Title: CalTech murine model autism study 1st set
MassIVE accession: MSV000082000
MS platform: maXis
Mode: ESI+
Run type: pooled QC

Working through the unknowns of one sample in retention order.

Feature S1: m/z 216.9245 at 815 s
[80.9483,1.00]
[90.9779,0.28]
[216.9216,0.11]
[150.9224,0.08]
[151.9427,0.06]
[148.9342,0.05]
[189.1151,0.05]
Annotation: Probably not a sample metabolite as such: salt cluster ion, C2O2ClF3Na3+.

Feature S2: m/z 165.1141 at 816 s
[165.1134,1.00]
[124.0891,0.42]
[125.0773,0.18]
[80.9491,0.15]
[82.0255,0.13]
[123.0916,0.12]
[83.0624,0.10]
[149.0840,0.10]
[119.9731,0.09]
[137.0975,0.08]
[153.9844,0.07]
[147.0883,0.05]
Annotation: Best ion formula, uncertain: C8H13N4+. This scan alone may not settle the call.

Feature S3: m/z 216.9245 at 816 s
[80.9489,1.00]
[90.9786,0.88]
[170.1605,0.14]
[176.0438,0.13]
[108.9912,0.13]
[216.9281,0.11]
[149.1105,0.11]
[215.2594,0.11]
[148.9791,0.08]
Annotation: Probably not a sample metabolite as such: salt cluster ion, C2O2ClF3Na3+. This scan alone may not settle the call.

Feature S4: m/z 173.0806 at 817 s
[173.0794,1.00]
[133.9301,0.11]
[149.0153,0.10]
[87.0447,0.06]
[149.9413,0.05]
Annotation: Best ion formula, uncertain: C8H13O4+.

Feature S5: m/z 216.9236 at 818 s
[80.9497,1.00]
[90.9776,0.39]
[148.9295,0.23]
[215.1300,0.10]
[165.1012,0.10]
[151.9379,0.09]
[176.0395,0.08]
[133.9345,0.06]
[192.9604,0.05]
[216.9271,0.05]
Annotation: Probably not a sample metabolite as such: salt cluster ion, C2H2O4ClNa4+.

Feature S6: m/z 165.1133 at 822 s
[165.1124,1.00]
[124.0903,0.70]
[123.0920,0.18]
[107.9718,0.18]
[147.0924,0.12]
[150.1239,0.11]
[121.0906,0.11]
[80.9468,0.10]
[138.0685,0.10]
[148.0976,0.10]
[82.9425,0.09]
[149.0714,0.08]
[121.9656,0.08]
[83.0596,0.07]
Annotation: Best ion formula, uncertain: C8H13N4+. This scan alone may not settle the call. Much of the strong signal is not assigned to this ion.

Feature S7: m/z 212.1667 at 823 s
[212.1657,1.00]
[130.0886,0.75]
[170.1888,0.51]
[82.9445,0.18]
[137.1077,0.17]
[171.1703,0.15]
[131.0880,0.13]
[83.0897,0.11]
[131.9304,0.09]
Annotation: Unknown.

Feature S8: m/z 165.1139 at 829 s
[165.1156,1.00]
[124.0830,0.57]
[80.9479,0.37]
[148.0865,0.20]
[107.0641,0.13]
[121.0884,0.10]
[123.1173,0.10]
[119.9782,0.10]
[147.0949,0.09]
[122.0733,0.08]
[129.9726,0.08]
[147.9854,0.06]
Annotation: Neutral losses: NH3 to 148.0865.

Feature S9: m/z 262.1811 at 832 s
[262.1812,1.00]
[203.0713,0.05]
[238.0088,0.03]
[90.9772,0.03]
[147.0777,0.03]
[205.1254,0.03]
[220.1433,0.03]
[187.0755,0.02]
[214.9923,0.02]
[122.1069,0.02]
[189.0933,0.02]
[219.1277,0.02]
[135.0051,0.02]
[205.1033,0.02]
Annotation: Best ion formula, uncertain: C16H24NO2+. This scan alone may not settle the call.

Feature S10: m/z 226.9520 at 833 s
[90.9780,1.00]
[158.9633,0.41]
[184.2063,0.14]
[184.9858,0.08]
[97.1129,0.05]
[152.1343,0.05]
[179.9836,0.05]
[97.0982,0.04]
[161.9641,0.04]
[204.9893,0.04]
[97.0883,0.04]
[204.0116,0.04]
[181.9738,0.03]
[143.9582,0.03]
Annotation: Probably not a sample metabolite as such: salt cluster ion, C3H3O6Na4+.

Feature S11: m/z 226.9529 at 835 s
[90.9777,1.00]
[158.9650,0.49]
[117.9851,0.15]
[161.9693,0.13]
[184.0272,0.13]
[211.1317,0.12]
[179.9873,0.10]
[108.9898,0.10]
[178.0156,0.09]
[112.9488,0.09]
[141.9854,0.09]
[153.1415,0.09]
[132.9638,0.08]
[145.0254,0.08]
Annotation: Probably not a sample metabolite as such: salt cluster ion, C3HO4F3Na3+. This scan alone may not settle the call.

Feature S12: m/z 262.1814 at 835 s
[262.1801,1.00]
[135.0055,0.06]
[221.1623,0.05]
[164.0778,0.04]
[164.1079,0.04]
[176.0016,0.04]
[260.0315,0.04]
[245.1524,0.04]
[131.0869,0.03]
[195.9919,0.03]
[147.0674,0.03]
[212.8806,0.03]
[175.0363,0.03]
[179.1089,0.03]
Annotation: Best ion formula, uncertain: C16H24NO2+. This scan alone may not settle the call.

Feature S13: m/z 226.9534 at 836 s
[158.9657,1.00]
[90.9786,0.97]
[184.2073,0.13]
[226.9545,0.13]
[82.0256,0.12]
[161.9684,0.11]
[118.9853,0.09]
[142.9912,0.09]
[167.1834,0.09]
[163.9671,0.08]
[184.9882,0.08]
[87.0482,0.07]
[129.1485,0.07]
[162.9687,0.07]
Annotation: Reads as inorganic or metal-containing ion. This scan alone may not settle the call.

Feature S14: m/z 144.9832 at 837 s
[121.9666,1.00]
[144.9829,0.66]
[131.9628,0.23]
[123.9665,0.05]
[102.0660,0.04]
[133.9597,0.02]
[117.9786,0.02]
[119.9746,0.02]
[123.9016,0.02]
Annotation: Reads as inorganic or metal-containing ion.

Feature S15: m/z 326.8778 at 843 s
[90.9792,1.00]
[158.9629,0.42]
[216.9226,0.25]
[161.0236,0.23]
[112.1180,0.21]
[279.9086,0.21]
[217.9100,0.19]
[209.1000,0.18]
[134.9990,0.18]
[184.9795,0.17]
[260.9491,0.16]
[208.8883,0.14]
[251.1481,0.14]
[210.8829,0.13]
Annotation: Probably not a sample metabolite as such: salt cluster ion, C2H4O4Cl2F3Na3K+. This scan alone may not settle the call.

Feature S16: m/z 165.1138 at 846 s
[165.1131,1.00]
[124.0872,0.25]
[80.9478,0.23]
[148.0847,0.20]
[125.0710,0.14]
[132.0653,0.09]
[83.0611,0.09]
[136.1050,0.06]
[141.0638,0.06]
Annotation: Best ion formula, uncertain: C8H13N4+. This scan alone may not settle the call.

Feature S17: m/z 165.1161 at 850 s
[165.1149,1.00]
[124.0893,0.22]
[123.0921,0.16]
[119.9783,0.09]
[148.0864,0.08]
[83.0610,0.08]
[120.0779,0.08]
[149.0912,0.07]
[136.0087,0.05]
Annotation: No annotation.

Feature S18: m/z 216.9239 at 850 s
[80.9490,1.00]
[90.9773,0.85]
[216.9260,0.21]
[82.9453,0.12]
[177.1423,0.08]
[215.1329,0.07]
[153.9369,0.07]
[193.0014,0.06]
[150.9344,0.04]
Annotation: Probably not a sample metabolite as such: salt cluster ion, C2O2ClF3Na3+.

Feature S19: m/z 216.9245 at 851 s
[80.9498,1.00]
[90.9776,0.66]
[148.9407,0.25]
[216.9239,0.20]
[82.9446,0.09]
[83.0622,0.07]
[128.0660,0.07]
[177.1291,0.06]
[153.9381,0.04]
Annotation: Probably not a sample metabolite as such: salt cluster ion, C2O2ClF3Na3+.

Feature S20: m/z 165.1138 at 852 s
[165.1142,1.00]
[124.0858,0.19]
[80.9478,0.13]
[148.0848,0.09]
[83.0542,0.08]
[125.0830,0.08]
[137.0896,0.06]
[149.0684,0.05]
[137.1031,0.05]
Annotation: Best ion formula, uncertain: C8H13N4+. This scan alone may not settle the call.

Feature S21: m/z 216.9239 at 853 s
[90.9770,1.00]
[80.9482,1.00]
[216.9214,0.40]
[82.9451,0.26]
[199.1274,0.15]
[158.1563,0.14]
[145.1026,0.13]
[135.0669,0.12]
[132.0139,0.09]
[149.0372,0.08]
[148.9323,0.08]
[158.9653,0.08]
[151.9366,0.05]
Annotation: Probably not a sample metabolite as such: salt cluster ion, C2H2O4ClNa4+.

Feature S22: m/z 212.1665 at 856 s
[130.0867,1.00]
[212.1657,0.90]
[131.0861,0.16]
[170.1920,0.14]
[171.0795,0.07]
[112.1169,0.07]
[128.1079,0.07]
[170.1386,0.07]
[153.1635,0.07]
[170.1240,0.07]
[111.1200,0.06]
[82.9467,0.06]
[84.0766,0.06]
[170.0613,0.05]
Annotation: No confident match or formula.

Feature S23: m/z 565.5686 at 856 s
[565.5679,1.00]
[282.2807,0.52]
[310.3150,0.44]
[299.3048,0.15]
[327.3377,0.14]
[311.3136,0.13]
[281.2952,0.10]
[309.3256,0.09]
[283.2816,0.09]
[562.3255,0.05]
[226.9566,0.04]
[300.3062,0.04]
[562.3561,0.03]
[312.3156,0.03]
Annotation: Ion formula C36H73N2O2+; adduct and structure open. This scan alone may not settle the call.

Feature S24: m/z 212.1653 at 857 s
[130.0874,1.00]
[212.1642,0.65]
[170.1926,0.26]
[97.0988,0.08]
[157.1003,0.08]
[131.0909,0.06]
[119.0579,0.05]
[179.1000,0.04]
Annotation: Ion formula C12H22NO2+; adduct and structure open. This scan alone may not settle the call.

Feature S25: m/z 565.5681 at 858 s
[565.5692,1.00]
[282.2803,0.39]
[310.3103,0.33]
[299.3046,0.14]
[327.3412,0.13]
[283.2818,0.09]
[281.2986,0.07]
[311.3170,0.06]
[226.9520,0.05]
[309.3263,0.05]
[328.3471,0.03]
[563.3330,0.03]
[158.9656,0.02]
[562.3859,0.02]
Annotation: Ion formula C36H73N2O2+; adduct and structure open. This scan alone may not settle the call.

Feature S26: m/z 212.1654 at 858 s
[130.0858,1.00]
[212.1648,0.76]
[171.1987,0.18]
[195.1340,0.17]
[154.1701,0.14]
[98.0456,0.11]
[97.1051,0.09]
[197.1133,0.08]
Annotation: Best ion formula, uncertain: C12H22NO2+.
Peak assignments: 130.0858 = C6H12NO2+ (C6H10 lost); 212.1648 = C12H22NO2+ (precursor)

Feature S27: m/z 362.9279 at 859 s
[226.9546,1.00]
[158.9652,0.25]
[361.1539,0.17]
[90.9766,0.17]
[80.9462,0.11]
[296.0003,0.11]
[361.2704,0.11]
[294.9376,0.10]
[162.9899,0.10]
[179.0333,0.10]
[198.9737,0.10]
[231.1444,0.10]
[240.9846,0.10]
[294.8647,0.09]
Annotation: Reads as inorganic or metal-containing ion. This scan alone may not settle the call.

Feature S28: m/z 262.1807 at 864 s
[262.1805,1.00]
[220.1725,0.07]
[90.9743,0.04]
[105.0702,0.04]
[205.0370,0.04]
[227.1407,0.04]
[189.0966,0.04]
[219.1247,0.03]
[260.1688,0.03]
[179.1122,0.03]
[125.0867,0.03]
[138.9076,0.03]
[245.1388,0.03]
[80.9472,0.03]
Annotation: Best ion formula, uncertain: C16H24NO2+. This scan alone may not settle the call.

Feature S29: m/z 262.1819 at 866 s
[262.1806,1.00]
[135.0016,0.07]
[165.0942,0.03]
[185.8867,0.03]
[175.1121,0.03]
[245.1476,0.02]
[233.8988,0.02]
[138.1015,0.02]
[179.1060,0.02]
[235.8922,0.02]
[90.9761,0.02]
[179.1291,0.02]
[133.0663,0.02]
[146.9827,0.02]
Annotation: Best ion formula, uncertain: C16H24NO2+. This scan alone may not settle the call.
